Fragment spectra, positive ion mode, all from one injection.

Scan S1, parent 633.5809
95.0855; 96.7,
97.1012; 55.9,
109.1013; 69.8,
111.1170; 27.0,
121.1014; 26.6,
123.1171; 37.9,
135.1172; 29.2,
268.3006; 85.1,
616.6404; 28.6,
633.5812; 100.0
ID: Ion formula probably C41H77O4+. Observed at 3919 s.
Peak assignments: m/z 95.0855 C7H11+ | m/z 97.1012 C7H13+ | m/z 109.1013 C8H13+ | m/z 111.1170 C8H15+ | m/z 121.1014 C9H13+ | m/z 123.1171 C9H15+ | m/z 135.1172 C10H15+ | m/z 633.5812 C41H77O4+ (precursor)

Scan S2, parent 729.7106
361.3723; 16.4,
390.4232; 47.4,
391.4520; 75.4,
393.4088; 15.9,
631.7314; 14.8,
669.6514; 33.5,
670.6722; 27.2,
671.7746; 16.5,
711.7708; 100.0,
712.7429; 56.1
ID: Ion formula probably C49H93O3+. A better scan would help confirm this. Much of the strong signal is not assigned to this ion. Observed at 4517 s.

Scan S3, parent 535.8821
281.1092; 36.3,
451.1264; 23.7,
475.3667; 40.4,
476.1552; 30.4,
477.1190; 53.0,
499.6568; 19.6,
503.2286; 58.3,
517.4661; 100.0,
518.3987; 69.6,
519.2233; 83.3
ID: Likely inorganic or metal-containing ion. A better scan would help confirm this. Observed at 5235 s.

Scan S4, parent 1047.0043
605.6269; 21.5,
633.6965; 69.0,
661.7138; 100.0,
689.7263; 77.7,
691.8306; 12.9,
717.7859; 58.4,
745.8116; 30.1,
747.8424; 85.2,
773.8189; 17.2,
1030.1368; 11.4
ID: Ion formula probably C67H132NO6+. Observed at 4527 s.

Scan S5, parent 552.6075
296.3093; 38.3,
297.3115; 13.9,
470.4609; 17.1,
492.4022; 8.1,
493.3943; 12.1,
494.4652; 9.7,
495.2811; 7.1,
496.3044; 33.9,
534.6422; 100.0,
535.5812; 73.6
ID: Ion formula probably C37H78NO+. Observed at 5224 s.

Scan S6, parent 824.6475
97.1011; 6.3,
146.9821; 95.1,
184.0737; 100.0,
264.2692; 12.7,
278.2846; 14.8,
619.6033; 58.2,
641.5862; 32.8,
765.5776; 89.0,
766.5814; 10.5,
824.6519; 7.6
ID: Neutral losses: C3H9N to 765.5776. By mass alone: 97.1011 C7H13+. Observed at 3802 s.

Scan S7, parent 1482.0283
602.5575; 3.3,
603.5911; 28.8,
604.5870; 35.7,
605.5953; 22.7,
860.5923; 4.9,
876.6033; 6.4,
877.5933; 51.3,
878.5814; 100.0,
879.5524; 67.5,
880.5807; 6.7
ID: Ion formula probably C81H150NaO17P2+. What was isolated is the M+2 isotope of that ion. Observed at 4055 s.

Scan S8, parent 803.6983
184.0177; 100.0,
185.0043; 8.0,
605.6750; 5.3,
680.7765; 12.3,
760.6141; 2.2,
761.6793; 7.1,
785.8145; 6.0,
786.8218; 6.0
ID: The ion is C46H96N2O6P+. A better scan would help confirm this. Observed at 3778 s.

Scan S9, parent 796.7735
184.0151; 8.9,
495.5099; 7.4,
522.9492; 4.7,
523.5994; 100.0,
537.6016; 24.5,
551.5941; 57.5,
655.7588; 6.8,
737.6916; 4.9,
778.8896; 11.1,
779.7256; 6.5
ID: Ion formula probably C50H102NO5+. A better scan would help confirm this. Observed at 4326 s.

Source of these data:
Organism: Homo sapiens
Mass spectrometer: LTQ Orbitrap Velos
Sample metadata: treatment: icMERS-CoV infection; material: Calu-3 2B4 cells; method: lipidomics, positive mode; time: 7 hours
Study: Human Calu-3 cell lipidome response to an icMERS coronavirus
